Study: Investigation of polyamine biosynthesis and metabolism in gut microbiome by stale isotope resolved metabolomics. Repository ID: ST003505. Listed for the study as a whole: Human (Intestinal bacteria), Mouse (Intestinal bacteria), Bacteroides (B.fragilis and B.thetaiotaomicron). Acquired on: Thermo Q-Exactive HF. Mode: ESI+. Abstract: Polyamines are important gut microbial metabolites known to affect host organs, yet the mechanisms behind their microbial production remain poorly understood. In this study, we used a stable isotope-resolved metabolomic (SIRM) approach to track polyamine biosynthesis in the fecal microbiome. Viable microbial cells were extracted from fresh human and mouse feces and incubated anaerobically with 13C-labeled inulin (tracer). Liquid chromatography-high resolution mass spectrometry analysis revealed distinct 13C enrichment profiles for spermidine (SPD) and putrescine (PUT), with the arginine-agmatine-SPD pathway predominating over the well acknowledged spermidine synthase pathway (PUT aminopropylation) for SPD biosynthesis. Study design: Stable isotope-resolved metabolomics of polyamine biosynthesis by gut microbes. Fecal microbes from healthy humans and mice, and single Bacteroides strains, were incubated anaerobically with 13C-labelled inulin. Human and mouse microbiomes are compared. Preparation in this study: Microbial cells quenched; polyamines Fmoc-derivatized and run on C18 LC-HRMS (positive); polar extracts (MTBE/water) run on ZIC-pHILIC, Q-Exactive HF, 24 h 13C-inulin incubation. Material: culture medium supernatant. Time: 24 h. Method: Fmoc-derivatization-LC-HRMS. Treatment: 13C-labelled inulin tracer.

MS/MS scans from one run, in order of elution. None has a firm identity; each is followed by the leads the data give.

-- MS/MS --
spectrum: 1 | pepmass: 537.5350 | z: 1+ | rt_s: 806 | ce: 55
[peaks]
283.2816 | 10.2
282.2785 | 100.0 (C18H36NO+)
281.2951 | 15.1 (C18H37N2+)
71.0861 | 4.2 (C5H11+)
57.0706 | 8.0 (C4H9+)
Result: [M+H]+ of C34H68N2O2; a weak lead is N-[2-(hexadecanoylamino)ethyl]hexadecanamide, CCCCCCCCCCCCCCCC(=O)NCCNC(=O)CCCCCCCCCCCCCCC or something close to it. Likely class: Fatty Acyls. (p = 0.50).
Candidates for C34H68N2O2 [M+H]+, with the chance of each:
N-[2-(hexadecanoylamino)ethyl]hexadecanamide, CCCCCCCCCCCCCCCC(=O)NCCNC(=O)CCCCCCCCCCCCCCC, p=0.41
2-hexyl-N-[2-(2-hexyldecanoylamino)ethyl]decanamide, CCCCCCCCC(CCCCCC)C(=O)NCCNC(=O)C(CCCCCC)CCCCCCCC, p=0.04
something else, p=0.55

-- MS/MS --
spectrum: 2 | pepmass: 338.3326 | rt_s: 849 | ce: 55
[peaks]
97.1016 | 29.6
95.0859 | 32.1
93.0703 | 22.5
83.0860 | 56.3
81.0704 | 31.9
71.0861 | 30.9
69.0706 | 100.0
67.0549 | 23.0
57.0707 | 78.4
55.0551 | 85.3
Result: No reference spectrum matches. No formula scored well. Fragments with one fitting formula: 97.1016 C7H13+, 95.0859 C7H11+, 93.0703 C7H9+, 83.0860 C6H11+, 81.0704 C6H9+.

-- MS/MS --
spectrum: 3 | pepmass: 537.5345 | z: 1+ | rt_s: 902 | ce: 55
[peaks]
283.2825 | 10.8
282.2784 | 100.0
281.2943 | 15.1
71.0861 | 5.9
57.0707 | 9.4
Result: Ion formula C34H69N2O2+; adduct and structure open.

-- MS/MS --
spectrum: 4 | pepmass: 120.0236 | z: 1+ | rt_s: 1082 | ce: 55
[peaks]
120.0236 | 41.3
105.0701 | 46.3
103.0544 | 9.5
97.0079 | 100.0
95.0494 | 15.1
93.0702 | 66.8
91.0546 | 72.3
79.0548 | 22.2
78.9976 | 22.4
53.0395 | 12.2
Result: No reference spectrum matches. No formula scored well.

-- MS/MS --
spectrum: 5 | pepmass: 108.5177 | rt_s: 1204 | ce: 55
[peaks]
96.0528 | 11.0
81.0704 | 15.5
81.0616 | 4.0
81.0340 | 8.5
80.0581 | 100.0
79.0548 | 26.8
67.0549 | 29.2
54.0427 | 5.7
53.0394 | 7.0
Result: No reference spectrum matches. No formula scored well.

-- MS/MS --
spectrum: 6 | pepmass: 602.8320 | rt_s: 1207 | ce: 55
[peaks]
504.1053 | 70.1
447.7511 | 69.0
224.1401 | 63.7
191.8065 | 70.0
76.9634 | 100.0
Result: Likely inorganic or metal-containing ion. (p = 0.65)

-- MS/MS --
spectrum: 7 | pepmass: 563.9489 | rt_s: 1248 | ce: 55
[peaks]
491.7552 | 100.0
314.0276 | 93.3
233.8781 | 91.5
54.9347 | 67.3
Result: Likely inorganic or metal-containing ion. (p = 0.65)

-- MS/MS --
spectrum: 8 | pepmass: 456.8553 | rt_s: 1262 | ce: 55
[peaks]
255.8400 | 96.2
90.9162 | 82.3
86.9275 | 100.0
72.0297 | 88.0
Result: Likely inorganic or metal-containing ion. (p = 0.65)

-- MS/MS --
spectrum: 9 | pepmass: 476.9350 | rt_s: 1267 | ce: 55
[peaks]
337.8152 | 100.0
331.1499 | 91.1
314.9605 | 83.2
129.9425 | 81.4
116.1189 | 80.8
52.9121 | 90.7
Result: Likely inorganic or metal-containing ion. (p = 0.65)

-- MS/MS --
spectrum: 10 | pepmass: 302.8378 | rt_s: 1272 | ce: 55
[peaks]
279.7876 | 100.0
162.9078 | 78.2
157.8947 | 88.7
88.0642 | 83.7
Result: Likely inorganic or metal-containing ion. (p = 0.65)

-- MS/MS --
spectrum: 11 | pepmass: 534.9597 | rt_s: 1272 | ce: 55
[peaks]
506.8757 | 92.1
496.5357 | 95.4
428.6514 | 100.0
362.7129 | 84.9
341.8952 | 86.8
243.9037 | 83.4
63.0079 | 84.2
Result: Likely inorganic or metal-containing ion. (p = 0.65)

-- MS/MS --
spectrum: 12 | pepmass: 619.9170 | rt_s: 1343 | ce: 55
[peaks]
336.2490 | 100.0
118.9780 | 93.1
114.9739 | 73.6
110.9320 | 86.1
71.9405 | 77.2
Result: Likely inorganic or metal-containing ion. (p = 0.65)

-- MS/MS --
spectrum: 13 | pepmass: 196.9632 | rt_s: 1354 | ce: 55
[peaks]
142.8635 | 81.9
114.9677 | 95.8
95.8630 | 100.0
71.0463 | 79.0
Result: Likely inorganic or metal-containing ion. (p = 0.65)

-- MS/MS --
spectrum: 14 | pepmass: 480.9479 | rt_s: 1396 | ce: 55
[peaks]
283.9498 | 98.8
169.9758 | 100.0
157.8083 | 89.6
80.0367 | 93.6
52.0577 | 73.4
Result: Likely inorganic or metal-containing ion. (p = 0.65)

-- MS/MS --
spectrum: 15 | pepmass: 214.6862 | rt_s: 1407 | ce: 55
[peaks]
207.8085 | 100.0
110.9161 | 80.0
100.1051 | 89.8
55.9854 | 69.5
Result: Likely inorganic or metal-containing ion. (p = 0.65)

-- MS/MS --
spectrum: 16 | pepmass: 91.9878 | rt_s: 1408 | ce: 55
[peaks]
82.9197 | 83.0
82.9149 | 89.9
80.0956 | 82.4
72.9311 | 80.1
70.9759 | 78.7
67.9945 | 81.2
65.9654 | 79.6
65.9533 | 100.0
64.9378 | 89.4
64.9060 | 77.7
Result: Likely inorganic or metal-containing ion. (p = 0.65)

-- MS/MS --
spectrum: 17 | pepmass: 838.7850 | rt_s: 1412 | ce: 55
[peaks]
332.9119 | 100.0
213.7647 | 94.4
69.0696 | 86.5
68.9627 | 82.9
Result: Ion formula probably C52H104NO6+. Some main peaks are unassigned, so the spectrum may be mixed.

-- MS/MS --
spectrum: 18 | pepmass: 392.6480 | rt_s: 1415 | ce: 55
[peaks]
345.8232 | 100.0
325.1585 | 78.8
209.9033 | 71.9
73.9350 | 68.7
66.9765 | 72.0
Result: Likely inorganic or metal-containing ion. (p = 0.65)

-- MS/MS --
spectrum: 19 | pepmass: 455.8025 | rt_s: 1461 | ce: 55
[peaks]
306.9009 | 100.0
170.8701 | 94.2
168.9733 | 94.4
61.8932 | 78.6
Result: Likely inorganic or metal-containing ion. (p = 0.65)

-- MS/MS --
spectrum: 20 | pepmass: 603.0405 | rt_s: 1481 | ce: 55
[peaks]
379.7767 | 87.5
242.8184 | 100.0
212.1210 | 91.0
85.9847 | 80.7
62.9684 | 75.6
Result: Likely inorganic or metal-containing ion. (p = 0.65)

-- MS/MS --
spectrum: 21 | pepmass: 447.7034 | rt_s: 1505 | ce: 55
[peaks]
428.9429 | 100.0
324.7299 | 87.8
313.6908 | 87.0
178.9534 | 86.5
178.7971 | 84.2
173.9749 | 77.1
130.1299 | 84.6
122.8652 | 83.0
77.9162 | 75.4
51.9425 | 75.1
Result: Likely inorganic or metal-containing ion. (p = 0.65)

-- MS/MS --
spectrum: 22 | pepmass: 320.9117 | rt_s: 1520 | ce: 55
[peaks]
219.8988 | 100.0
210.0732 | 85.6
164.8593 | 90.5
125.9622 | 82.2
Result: Likely inorganic or metal-containing ion. (p = 0.65)

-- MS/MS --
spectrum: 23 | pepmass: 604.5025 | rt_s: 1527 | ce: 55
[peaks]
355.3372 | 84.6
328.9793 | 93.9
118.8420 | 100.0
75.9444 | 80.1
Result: Likely inorganic or metal-containing ion. (p = 0.65)

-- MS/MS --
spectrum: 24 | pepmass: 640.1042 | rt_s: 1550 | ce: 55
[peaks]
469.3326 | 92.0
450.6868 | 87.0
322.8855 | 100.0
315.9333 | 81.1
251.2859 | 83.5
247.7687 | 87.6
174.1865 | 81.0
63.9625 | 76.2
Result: Likely inorganic or metal-containing ion. (p = 0.65)

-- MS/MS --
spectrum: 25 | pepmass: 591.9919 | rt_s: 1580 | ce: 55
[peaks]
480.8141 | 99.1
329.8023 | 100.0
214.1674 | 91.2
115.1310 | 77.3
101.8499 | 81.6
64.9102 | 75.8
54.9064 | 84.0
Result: Likely inorganic or metal-containing ion. (p = 0.65)

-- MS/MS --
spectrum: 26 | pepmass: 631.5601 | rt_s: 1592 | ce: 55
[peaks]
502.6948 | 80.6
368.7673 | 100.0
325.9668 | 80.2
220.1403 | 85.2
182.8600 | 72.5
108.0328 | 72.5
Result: Likely inorganic or metal-containing ion. (p = 0.65)

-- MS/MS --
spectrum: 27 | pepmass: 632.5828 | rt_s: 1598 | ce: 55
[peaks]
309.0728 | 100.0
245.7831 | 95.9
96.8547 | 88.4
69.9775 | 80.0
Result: Likely inorganic or metal-containing ion. (p = 0.65)

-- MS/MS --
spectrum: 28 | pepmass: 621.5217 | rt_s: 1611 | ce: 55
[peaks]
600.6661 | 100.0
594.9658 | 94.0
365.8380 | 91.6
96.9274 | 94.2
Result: Likely inorganic or metal-containing ion. (p = 0.65)

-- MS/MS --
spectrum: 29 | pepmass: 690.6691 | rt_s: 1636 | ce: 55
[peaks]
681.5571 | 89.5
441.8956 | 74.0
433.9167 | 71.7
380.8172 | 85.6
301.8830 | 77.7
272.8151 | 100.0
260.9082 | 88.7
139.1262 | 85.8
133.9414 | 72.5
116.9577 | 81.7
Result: Likely inorganic or metal-containing ion. (p = 0.65)

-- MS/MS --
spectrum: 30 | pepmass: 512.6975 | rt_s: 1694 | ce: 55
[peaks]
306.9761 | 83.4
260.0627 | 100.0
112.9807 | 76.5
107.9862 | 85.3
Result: Likely inorganic or metal-containing ion. (p = 0.65)

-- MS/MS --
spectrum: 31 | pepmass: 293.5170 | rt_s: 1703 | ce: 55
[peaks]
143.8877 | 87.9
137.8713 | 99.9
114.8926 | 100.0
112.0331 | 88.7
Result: Likely inorganic or metal-containing ion. (p = 0.65)

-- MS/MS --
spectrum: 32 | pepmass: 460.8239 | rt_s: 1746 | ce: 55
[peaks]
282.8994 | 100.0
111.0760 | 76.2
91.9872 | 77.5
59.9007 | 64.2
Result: Likely inorganic or metal-containing ion. (p = 0.65)

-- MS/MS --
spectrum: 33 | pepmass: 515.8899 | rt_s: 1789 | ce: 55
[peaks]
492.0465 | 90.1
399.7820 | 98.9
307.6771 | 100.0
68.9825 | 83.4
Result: Likely inorganic or metal-containing ion. (p = 0.65)

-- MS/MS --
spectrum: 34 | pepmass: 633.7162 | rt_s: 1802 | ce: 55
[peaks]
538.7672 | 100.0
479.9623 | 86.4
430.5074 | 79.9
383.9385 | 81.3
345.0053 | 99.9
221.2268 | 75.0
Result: Likely inorganic or metal-containing ion. (p = 0.65)
